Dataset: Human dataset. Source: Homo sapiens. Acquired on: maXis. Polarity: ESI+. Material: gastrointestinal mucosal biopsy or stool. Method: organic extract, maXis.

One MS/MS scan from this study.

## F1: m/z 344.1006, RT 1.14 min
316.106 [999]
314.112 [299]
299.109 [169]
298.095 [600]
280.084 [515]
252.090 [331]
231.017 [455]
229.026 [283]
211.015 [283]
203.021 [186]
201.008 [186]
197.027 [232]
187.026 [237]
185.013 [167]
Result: Precursor loses CO to 316.106, CH2O2 to 298.095, CH2O2 + H2O to 280.084.
